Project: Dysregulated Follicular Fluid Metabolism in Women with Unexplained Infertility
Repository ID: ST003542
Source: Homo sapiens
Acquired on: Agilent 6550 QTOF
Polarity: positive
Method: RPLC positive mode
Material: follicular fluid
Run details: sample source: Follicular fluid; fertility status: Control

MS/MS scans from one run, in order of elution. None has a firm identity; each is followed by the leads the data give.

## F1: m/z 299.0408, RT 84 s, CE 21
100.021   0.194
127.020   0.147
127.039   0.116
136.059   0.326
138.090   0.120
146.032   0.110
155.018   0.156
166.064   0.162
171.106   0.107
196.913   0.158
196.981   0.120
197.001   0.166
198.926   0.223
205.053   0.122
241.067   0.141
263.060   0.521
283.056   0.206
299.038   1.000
No confident formula. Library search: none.

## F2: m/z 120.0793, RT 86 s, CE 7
101.016   0.016
103.053   0.083 (C8H7+ loss of NH3)
103.089   0.017
104.056   0.019
120.079   1.000 (C8H10N+ (precursor))
Best ion formula, uncertain: C8H10N+.

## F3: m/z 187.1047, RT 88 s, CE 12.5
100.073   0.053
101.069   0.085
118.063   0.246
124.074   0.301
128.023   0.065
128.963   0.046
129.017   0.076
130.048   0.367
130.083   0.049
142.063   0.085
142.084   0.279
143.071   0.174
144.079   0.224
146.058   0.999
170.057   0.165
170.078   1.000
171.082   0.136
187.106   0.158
Neutral losses: NH3 to 170.078, CH3NO to 142.084. No confident formula. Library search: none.

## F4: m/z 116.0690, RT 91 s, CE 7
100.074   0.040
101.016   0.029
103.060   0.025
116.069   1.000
Ion formula C5H10NO2+; adduct and structure open. May be an in-source fragment.

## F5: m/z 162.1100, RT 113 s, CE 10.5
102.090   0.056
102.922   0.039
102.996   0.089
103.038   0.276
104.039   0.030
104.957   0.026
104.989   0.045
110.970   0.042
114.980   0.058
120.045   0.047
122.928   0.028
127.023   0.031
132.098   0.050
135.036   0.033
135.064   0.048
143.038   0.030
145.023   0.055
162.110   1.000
Neutral losses: C3H9N to 103.038, C2H4O2 to 102.090. Fragments with one fitting formula: 103.038 C4H7O3+. No confident formula. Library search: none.

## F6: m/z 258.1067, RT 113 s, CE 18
104.106   1.000 (C5H14NO+)
105.108   0.055
124.998   0.290
140.066   0.481
140.956   0.119
141.068   0.038
166.059   0.065
180.990   0.024
184.070   0.095
198.997   0.057
240.097   0.025
258.107   0.066 (C8H21NO6P+ (precursor))
Ion formula C8H21NO6P+; adduct and structure open. A better scan would help confirm this.

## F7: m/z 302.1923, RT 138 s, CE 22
102.090   1.000 (C5H12NO+)
103.094   0.021
109.023   0.035
121.097   0.025
123.115   0.251 (C9H15+)
128.105   0.043 (C7H14NO+)
130.084   0.027
140.140   0.050
156.007   0.028
184.167   0.054
184.829   0.030
184.880   0.028
302.190   0.095 (C15H28NO5+ (precursor))
[M+H]+ of C15H27NO5; best candidate, uncertain: CC1(C)CC(OC(=O)CCC(=O)O)CC(C)(C)N1CCO. A better scan would help confirm this.
Structure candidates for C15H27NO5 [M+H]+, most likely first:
  CC1(C)CC(OC(=O)CCC(=O)O)CC(C)(C)N1CCO (0.58)
  CC1(C)CC(O)CC(C)(C)N1CCOC(=O)CCC(=O)O (0.04)
  CCON1C(C)(C)CC(OC(=O)CCC(=O)O)CC1(C)C (0.03)
  CC(O)N1C(C)(C)CC(OC(=O)CCC(=O)O)CC1(C)C (0.03)
  other (0.32)

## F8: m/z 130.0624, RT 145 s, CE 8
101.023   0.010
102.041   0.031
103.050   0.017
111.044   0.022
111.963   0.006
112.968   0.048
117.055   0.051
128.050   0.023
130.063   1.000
Fragments with one fitting formula: 101.023 C4H5O3+. No confident formula. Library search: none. The spectrum may be mixed.

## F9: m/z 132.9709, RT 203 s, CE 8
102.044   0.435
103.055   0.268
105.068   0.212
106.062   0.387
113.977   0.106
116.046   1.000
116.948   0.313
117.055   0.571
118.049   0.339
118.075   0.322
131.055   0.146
No confident formula. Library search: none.

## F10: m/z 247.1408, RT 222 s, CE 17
118.063   0.122 (C8H8N+)
127.052   0.028
143.070   0.039
144.078   0.188
145.078   0.035
146.058   1.000 (C9H8NO+)
147.061   0.042
159.089   0.060
160.074   0.035
170.055   0.063
188.068   0.883
189.072   0.080
201.098   0.029
Ion formula C14H19N2O2+; adduct and structure open. Likely class: Carboxylic acids and derivatives. A better scan would help confirm this.

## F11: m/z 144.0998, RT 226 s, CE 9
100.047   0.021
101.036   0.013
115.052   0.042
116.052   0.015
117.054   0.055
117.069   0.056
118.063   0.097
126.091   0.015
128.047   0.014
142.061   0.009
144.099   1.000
No confident formula. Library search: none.

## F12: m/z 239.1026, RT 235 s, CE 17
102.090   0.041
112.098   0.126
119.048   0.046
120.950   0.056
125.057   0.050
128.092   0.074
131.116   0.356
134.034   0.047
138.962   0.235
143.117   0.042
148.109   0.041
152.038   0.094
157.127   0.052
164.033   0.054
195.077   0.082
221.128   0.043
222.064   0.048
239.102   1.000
No confident formula. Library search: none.

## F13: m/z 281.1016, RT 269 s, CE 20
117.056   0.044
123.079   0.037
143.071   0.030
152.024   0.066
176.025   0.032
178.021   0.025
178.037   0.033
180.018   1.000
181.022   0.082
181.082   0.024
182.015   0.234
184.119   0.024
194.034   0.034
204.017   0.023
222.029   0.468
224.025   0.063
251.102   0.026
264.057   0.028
Neutral losses: C3H9N to 222.029. Ranked ion formulas (unconfirmed): C15H13N4O2+ (score 0.71, explains 60%). If right, neutral C15H12N4O2, [M+H]+. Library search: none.

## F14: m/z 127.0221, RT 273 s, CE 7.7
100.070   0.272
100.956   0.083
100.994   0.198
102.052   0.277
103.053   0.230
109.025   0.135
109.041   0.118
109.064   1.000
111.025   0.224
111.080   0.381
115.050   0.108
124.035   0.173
No confident formula. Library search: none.

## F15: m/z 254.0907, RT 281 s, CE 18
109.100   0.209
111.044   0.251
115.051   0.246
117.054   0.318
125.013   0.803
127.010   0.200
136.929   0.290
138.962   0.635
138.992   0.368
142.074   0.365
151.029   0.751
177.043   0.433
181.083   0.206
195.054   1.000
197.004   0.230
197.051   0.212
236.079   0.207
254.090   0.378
Neutral losses: H2O to 236.079. Fragments with one fitting formula: 117.054 C5H9O3+, 111.044 C6H7O2+. No confident formula. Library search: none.

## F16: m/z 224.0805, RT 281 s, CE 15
116.058   0.064
125.014   1.000 (C7H6Cl+ chlorobenzyl)
126.017   0.176
127.011   0.062
127.023   0.054
144.090   0.066
149.020   0.143
151.028   0.088
163.028   0.176
177.123   0.075
179.060   0.306
180.062   0.163
181.055   0.074
181.084   0.206
189.043   0.084
206.071   0.101 (C12H13ClN+ loss of H2O)
207.054   0.454 (C12H12ClO+ loss of NH3)
208.058   0.067
[M+H]+ of C12H14ClNO, probably Norketamine, NC1(c2ccccc2Cl)CCCCC1=O. Likely class: Benzene and substituted derivatives. A better scan would help confirm this.
Structure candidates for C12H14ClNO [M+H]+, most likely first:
  Norketamine, NC1(c2ccccc2Cl)CCCCC1=O (0.71)
  other (0.29)

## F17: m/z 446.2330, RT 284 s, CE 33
102.090   1.000 (C5H12NO+)
121.097   0.021
123.115   0.228 (C9H15+)
128.105   0.037
129.107   0.022
189.071   0.023
202.104   0.032
246.130   0.029
291.151   0.024
Best ion formula, uncertain: C21H36NO9+.
Structure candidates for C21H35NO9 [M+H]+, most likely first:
  CC1(C)CC(OC(=O)CCC(=O)OCCOC(=O)CCC(=O)O)CC(C)(C)N1CCO (in silico) (0.21)
  other (0.79)

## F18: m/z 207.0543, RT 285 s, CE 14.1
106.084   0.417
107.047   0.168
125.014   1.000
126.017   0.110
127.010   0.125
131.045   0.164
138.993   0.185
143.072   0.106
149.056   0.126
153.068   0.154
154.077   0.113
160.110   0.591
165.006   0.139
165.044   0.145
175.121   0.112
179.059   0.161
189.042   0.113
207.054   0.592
Best ion formula, uncertain: C12H12ClO+. The call may need more than this one scan.

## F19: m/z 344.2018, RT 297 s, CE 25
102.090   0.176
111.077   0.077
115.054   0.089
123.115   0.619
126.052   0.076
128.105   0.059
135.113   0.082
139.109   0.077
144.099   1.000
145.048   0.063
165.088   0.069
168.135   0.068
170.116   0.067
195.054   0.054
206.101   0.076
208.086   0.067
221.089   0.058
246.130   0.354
Fragments with one fitting formula: 123.115 C9H15+, 115.054 C9H7+. No confident formula. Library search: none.

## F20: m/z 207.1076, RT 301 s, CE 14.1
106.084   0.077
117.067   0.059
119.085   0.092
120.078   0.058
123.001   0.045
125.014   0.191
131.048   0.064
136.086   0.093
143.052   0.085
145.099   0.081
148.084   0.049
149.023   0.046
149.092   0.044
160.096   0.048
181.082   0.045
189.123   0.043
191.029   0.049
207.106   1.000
Fragments with one fitting formula: 160.096 C7H14NO3+. No confident formula. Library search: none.

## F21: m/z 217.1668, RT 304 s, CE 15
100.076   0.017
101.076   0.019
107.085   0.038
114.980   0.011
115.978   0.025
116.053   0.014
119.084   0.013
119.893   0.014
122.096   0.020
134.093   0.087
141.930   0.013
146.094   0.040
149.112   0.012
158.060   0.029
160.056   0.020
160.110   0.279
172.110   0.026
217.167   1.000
Fragments with one fitting formula: 160.110 C11H14N+, 146.094 C10H12N+, 122.096 C8H12N+, 107.085 C8H11+. No confident formula. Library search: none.

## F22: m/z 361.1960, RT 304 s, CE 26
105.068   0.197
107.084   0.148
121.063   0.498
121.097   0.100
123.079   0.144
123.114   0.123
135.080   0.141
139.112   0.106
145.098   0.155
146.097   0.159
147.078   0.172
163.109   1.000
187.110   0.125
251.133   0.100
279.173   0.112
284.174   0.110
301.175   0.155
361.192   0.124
Ion formula C21H29O5+; adduct and structure open. A better scan would help confirm this. Much of the strong signal is not assigned to this ion.

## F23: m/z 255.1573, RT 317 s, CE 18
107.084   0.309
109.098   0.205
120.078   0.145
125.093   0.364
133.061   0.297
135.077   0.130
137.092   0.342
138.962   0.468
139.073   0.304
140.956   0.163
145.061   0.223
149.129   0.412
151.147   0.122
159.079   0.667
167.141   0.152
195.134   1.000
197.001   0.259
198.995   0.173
Best ion formula, uncertain: C14H23O4+. Much of the strong signal is not assigned to this ion.

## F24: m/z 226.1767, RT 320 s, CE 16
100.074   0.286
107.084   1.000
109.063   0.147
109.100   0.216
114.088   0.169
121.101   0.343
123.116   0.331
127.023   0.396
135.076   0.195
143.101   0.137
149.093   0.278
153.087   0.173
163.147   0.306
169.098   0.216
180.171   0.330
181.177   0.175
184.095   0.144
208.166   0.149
Neutral losses: H2O to 208.166, CH2O2 to 180.171. No confident formula. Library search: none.

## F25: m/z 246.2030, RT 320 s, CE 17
102.089   0.055
106.084   0.292 (C4H12NO2+)
110.061   0.031
110.973   0.028
113.094   0.025
117.068   1.000 (C9H9+)
118.067   0.053
145.096   0.024
146.059   0.061
146.116   0.199 (C7H16NO2+)
158.080   0.028
159.089   0.116
174.085   0.027
187.003   0.027
188.067   0.157
199.081   0.040
201.095   0.025
246.203   0.322 (C13H28NO3+ (precursor))
C13H28NO3+; most likely C13H27NO3 as [M+H]+. No structure assigned. A better scan would help confirm this.
Structure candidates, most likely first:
  CC1(C)CC(O)CC(C)(C)N1CCOCCO as [M+H]+ (in silico) (0.13)
  CC1(C)CC(O)CC(C)(C)N1C(C)(O)CCO as [M+H]+ (0.03)
  CC(C)(O)CON1C(C)(C)CC(O)CC1(C)C as [M+H]+ (0.03)
  CC1(C)CC(O)CC(C)(C)[N+]1(CCO)CCO as [M]+ (0.03)
  other (0.78)
